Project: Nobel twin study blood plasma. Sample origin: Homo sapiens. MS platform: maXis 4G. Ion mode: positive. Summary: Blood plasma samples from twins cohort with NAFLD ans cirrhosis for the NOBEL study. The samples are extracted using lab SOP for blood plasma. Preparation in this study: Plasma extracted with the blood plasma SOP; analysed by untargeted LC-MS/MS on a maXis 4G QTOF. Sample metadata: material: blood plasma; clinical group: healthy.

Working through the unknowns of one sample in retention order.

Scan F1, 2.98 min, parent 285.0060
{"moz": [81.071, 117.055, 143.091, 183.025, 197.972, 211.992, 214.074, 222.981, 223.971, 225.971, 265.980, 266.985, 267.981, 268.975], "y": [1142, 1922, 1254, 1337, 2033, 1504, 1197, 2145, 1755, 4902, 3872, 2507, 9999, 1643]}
No confident match or formula.

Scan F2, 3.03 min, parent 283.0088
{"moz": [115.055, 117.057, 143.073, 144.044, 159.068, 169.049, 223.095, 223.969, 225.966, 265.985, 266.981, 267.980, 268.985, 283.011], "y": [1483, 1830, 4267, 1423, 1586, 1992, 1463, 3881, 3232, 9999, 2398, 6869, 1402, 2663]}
Best ion formula, uncertain: C11H12BrN2O2+. This scan alone may not settle the call.

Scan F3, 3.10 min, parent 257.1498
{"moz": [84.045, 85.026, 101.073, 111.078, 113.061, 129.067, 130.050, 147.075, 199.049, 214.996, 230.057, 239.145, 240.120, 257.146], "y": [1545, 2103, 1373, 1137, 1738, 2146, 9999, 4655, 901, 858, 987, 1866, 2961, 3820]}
Ion C12H21N2O4+, likely [M+H]+ of C12H20N2O4; structure open.

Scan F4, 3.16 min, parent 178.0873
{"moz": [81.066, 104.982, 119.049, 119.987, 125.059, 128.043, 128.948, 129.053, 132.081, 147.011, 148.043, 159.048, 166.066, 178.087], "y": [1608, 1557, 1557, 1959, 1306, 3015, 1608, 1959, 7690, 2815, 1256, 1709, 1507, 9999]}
Losses from the precursor: CH2O2 to 132.081. Low-mass fragments fit 132.081 C9H10N+, 125.059 C7H9O2+, 119.049 C8H7O+.

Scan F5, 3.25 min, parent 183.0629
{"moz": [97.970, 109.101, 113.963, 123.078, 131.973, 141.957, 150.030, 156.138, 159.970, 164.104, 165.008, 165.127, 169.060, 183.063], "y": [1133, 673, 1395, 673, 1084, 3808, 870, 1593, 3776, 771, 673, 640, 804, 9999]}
Reads as inorganic or metal-containing ion. This scan alone may not settle the call.

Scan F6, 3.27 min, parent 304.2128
{"moz": [81.072, 85.028, 87.118, 98.970, 125.095, 142.010, 145.048, 173.047, 220.876, 223.026, 244.215, 245.135, 281.034, 304.213], "y": [264, 3684, 279, 294, 648, 271, 836, 271, 294, 286, 347, 1055, 286, 9999], "ion": ["", "C4H5O2+", "", "", "C8H13O+ loss of C7H17NO4", "", "", "", "", "", "", "", "", "C15H30NO5+ precursor"]}
The ion is C15H30NO5+. Class: Fatty Acyls. This scan alone may not settle the call.

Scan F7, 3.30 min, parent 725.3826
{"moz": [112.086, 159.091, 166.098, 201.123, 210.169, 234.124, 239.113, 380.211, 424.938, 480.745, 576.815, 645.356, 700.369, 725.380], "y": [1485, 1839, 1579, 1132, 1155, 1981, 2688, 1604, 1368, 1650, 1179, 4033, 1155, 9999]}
Unassigned.

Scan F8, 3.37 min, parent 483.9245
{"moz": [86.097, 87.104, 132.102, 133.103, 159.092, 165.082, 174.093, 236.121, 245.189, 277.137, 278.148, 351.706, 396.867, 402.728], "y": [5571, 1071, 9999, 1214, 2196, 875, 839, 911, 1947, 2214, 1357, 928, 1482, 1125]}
Low-mass fragments fit 159.092 C10H11N2+, 132.102 C6H14NO2+, 86.097 C5H12N+.

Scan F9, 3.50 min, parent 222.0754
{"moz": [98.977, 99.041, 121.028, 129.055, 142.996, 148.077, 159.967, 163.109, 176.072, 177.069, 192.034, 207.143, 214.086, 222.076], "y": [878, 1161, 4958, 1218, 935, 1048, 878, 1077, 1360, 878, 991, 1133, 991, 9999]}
Low-mass fragments fit 129.055 C6H9O3+. Formula candidates: C11H12NO4+, score 0.10.

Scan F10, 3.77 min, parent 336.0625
{"moz": [167.071, 196.076, 200.027, 230.040, 231.039, 232.032, 258.032, 259.033, 260.035, 286.027, 287.025, 288.030, 318.055, 336.065], "y": [1020, 640, 666, 1551, 721, 612, 8720, 1891, 803, 9999, 1932, 1142, 2380, 2395], "ion": ["C9H11O3+ loss of C7H4ClNO2", "C13H10NO+ loss of C3H5ClO4", "C12H7ClN+ loss of C4H8O5", "", "", "", "C14H9ClNO2+ loss of C2H6O3", "", "", "C15H9ClNO3+ loss of CH6O2", "", "", "", "C16H15ClNO5+ precursor"]}
[M+H]+ of C16H14ClNO5; a weak lead is COC(=O)c1c(C)nc(CO)c(C(=O)O)c1-c1ccccc1Cl or something close to it. Class: Benzene and substituted derivatives.
Chance of each structure for C16H14ClNO5 [M+H]+: COC(=O)c1c(C)nc(CO)c(C(=O)O)c1-c1ccccc1Cl: 0.46; COC(=O)c1c(CO)nc(C)c(C(=O)O)c1-c1ccccc1Cl (in silico): 0.06; other: 0.48

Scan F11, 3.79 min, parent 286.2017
{"moz": [85.028, 97.102, 227.127, 228.139, 286.202], "y": [4829, 316, 1733, 247, 9999], "ion": ["C4H5O2+", "C7H13+ loss of C8H15NO4", "C12H19O4+ loss of C3H9N", "", "C15H28NO4+ precursor"]}
The ion is C15H28NO4+. This scan alone may not settle the call.

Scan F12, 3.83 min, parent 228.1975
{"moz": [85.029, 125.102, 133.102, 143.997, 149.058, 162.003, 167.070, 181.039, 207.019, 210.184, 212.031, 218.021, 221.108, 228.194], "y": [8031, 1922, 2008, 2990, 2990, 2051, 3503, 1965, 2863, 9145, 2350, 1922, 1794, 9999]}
Not annotated.

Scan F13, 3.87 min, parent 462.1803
{"moz": [116.105, 120.056, 167.017, 240.119, 256.108, 286.060, 287.074, 304.068, 321.101, 322.063, 322.103, 323.088, 347.084, 348.082], "y": [1804, 756, 1538, 942, 981, 1008, 862, 743, 9999, 756, 716, 796, 3169, 862], "ion": ["", "C6H6N3+", "", "", "", "C9H12N5O4S+ loss of C12H16O", "C16H15O3S+ loss of C5H13N5O2", "C12H10N5O5+ loss of C9H18S", "C14H17N4O3S+ loss of C7H11NO2", "", "", "", "C20H15N2O2S+ loss of CH13N3O3", ""]}
Ion C21H28N5O5S+, likely [M+H]+ of C21H27N5O5S; structure open. Class: Benzene and substituted derivatives.
Chance of each structure for C21H27N5O5S [M+H]+: 4-trans-Hydroxyglipizide, Cc1cnc(C(=O)NCCc2ccc(S(=O)(=O)NC(=O)NC3CCC(O)CC3)cc2)cn1: 0.22; 3-cis-Hydroxyglipizide, Cc1cnc(C(=O)NCCc2ccc(S(=O)(=O)NC(=O)NC3CCCC(O)C3)cc2)cn1: 0.15; Cc1cncc(C(=O)NCCc2ccc(S(=O)(=O)NC(=O)NC3CCC(O)CC3)cc2)n1 (in silico): 0.04; other: 0.59

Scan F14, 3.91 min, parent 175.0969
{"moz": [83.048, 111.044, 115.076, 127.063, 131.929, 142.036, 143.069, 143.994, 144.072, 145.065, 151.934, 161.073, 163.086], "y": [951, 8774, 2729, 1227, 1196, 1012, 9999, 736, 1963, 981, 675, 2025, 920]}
The ion is C8H15O4+. This scan alone may not settle the call.

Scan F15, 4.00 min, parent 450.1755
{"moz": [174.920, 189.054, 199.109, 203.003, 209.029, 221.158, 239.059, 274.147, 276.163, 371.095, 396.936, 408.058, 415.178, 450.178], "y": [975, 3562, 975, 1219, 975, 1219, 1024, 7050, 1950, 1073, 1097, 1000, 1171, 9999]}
Unknown.
